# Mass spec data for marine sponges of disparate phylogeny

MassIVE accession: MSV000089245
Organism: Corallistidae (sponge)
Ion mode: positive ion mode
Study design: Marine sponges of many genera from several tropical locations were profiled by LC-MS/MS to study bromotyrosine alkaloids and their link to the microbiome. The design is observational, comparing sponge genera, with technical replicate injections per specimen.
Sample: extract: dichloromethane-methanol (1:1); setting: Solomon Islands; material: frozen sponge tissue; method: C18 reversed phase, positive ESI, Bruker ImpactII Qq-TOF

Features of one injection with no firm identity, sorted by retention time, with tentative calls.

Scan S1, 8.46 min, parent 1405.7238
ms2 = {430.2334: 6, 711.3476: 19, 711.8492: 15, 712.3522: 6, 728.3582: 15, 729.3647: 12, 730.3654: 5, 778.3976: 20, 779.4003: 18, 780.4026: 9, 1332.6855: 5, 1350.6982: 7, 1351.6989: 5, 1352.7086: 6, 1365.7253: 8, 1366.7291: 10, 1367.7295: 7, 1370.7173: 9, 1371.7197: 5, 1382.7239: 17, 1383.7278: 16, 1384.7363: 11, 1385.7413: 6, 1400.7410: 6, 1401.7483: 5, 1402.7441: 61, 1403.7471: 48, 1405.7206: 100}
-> The ion is C66H102N12NaO20+. This ion alone may not settle the call. Some main peaks are unassigned, so the spectrum may be mixed.

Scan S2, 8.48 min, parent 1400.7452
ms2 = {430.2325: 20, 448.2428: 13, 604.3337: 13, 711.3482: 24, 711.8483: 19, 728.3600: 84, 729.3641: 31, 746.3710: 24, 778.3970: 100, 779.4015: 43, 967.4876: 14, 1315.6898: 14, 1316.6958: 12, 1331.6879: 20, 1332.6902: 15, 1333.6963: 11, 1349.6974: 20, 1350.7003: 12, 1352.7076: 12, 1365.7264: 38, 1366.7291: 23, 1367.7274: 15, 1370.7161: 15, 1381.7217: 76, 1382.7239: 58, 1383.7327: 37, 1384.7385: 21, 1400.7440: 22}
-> Tentative composition C66H103N12O21+. What was isolated is the M+1 isotope of that ion.

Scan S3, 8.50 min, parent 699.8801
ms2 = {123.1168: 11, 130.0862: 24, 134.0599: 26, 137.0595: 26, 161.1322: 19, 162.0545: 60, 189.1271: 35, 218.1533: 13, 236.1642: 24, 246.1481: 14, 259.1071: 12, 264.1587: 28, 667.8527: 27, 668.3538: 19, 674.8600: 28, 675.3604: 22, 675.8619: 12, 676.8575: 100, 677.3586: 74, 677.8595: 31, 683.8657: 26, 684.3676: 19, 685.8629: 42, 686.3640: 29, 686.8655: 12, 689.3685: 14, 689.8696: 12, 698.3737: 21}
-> Losses from the precursor: CH4O to 667.8527. Small ions: 161.1322 C12H17+, 123.1168 C9H15+. Formula: undetermined. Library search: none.

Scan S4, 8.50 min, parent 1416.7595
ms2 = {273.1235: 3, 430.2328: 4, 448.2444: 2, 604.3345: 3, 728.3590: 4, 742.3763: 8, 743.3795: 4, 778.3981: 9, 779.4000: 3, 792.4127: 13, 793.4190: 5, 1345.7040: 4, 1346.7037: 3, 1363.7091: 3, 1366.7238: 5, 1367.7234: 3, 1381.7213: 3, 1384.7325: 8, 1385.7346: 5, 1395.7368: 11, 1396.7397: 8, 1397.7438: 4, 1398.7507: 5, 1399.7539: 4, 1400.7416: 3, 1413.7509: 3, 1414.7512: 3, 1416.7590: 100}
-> Likely formula C66H105N13O21 ([M+H]+, ion C66H106N13O21+).

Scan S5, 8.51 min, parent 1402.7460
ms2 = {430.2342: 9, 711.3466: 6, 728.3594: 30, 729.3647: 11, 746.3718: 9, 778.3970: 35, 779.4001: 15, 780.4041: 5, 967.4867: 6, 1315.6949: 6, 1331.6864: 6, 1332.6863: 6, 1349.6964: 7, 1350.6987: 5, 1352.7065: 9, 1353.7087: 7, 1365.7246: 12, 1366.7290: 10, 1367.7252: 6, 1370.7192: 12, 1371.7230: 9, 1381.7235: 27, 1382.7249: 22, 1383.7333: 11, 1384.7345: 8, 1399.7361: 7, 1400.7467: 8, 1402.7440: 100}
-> Tentative composition C65H104N13O21+.

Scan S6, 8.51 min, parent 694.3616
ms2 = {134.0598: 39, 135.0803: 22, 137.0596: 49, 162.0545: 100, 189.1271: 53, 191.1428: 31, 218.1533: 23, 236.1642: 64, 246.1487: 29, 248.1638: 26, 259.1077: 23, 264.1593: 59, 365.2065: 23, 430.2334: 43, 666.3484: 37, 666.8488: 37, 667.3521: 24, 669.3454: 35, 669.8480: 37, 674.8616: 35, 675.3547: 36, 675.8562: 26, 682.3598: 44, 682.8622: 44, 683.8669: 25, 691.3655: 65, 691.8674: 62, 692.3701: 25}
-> Losses from the precursor: HCN to 667.3521. Formula: undetermined. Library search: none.

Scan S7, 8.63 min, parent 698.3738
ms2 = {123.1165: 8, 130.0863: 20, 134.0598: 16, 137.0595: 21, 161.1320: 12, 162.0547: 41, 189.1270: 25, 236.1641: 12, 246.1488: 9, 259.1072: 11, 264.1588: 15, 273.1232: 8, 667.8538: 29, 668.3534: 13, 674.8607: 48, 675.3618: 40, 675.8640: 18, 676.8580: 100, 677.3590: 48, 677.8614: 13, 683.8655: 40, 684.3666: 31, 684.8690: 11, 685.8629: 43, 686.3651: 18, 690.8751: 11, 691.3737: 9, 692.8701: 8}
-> Small ions: 161.1320 C12H17+, 123.1165 C9H15+. Formula: undetermined. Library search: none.

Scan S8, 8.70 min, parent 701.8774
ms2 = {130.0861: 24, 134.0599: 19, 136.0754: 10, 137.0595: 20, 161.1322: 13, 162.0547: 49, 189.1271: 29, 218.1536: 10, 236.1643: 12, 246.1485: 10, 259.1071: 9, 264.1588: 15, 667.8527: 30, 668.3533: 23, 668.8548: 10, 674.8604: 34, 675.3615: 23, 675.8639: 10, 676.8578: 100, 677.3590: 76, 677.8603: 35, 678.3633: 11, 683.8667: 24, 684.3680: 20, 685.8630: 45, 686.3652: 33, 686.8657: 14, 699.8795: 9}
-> Losses from the precursor: H2O to 683.8667, HCN to 674.8604. Small ions: 161.1322 C12H17+. Formula: undetermined. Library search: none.

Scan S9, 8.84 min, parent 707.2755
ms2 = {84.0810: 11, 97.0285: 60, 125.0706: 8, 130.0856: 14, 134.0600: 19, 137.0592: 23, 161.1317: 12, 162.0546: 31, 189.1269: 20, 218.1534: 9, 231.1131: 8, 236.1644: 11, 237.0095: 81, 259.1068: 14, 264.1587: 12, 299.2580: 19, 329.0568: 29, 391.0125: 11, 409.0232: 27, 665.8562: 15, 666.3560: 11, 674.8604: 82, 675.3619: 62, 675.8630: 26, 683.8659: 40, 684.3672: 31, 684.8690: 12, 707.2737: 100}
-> Small ions: 161.1317 C12H17+, 84.0810 C5H10N+. Formula: undetermined. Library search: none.

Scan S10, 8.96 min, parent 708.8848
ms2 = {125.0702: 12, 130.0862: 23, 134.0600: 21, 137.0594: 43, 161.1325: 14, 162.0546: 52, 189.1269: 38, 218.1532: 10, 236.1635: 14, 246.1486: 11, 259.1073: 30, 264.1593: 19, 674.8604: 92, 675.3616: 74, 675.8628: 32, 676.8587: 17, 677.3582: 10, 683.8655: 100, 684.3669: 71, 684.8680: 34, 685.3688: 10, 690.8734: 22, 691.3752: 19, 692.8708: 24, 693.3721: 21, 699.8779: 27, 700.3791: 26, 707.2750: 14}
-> Losses from the precursor: H2O to 690.8734, CH4O to 676.8587. Formula: undetermined. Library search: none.

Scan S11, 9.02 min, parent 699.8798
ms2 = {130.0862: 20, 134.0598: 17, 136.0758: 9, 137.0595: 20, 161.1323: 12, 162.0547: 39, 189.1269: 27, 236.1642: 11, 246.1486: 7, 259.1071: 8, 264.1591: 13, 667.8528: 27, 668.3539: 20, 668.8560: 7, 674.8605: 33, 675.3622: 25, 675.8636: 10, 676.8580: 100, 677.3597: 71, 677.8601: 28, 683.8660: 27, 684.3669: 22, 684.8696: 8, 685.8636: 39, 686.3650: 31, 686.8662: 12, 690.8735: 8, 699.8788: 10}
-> Losses from the precursor: CH4O to 667.8528. Small ions: 161.1323 C12H17+. Formula: undetermined. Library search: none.

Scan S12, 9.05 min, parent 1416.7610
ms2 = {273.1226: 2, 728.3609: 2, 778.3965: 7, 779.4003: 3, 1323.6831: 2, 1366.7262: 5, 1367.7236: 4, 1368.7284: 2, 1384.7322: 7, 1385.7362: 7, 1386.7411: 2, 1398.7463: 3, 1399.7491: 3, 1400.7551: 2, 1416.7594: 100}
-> [M+H]+ of C66H105N13O21; a weak lead is CCC(C)C=C(C)C=CC(O)C(C)(O)C(=O)NCC(=O)NC(C(=O)NC(C(=O)NC(C(=O)NC1C(=O)NC(COC)C(=O)NCC(=O)NC(C)C(=O)N(C)C(C(C)O)C(=O)NC(C(OC)c2ccc(O)cc2)C(=O)N2CCCCC2C(=O)OC1C(C)C)C(C)C(C)C(N)=O)C(C)N)C(C)O or something close to it. Class: Peptidomimetics. Estimated probability 0.52.
Structure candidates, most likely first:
0.52 CCC(C)C=C(C)C=CC(O)C(C)(O)C(=O)NCC(=O)NC(C(=O)NC(C(=O)NC(C(=O)NC1C(=O)NC(COC)C(=O)NCC(=O)NC(C)C(=O)N(C)C(C(C)O)C(=O)NC(C(OC)c2ccc(O)cc2)C(=O)N2CCCCC2C(=O)OC1C(C)C)C(C)C(C)C(N)=O)C(C)N)C(C)O as [M+H]+
0.07 papuamide C, CC=C(NC(=O)C(NC(=O)CNC(=O)C(C)(O)C(O)C=CC(C)=CC(C)CC)C(C)O)C(=O)NC(C(=O)NC1C(=O)NC(COC)C(=O)NCC(=O)NC(C)C(=O)N(C)C(C(C)O)C(=O)NC(C(OC)c2ccc(O)cc2)C(=O)N2CCCCC2C(=O)OC1C(C)C)C(C)C(C)C(N)=O as [M+NH4]+
0.06 CCC(C)C=C(C)C=CC(O)C(C)(O)C(=O)NCC(=O)NC(C(=O)NC(C(=O)NC(C(=O)NC1C(=O)NC(COC)C(=O)NCC(=O)NC(C)C(=O)N(C)C(C(C)O)C(=O)NC(Cc2ccc(O)c(OC)c2)C(=O)N2CCCCC2C(=O)OC1C(C)C)C(C)C(C)C(N)=O)C(C)N)C(C)O as [M+H]+
0.35 not listed
Fragment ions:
1416.7594 = C66H106N13O21+ (precursor)
1398.7463 = C66H104N13O20+
1384.7322 = C65H102N13O20+

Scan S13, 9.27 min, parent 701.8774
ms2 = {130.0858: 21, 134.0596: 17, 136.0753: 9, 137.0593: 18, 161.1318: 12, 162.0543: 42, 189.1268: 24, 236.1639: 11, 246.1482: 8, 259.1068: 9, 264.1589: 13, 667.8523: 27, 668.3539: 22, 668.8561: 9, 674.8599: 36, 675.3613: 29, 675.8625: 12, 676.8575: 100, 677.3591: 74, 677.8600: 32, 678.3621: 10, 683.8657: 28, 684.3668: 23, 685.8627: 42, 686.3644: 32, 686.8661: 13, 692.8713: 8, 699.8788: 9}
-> Losses from the precursor: H2O to 683.8657, HCN to 674.8599. Small ions: 161.1318 C12H17+. Formula: undetermined. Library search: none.

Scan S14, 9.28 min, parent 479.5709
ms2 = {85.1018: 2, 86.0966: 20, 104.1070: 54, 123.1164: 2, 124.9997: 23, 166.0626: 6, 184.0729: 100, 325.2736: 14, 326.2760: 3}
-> Small ions: 104.1070 C5H14NO+, 86.0966 C5H12N+. Commonly read as 104.1070 (choline), though other structures fit. Formula: undetermined. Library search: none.

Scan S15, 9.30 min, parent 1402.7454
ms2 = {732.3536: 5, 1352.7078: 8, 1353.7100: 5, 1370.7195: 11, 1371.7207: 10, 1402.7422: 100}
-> [M+H]+ of C65H103N13O21; a weak lead is papuamide B, CCC(C)C=C(C)C=CC(O)C(C)(O)C(=O)NCC(=O)NC(C(=O)NC(C(=O)NC(C(=O)NC1C(=O)NC(COC)C(=O)NCC(=O)NC(C)C(=O)NC(C(C)O)C(=O)NC(C(OC)c2ccc(O)cc2)C(=O)N2CCCCC2C(=O)OC1C(C)C)C(C)C(C)C(N)=O)C(C)N)C(C)O or something close to it. Estimated probability 0.53.
Structure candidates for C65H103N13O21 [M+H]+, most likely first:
0.37 papuamide B, CCC(C)C=C(C)C=CC(O)C(C)(O)C(=O)NCC(=O)NC(C(=O)NC(C(=O)NC(C(=O)NC1C(=O)NC(COC)C(=O)NCC(=O)NC(C)C(=O)NC(C(C)O)C(=O)NC(C(OC)c2ccc(O)cc2)C(=O)N2CCCCC2C(=O)OC1C(C)C)C(C)C(C)C(N)=O)C(C)N)C(C)O
0.06 CCC(C)C=C(C)C=CC(O)C(C)(O)C(=O)NCC(=O)NC(C(=O)NC(C(=O)NC(C(=O)NC1C(=O)NC(COC)C(=O)NCC(=O)NC(C)C(=O)NC(C(C)O)C(=O)NC(Cc2ccc(O)c(OC)c2)C(=O)N2CCCCC2C(=O)OC1C(C)C)C(C)C(C)C(N)=O)C(C)N)C(C)O
0.57 not listed
Fragment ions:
1402.7422 = C65H104N13O21+ (precursor)
1370.7195 = C64H100N13O20+
1352.7078 = C64H98N13O19+
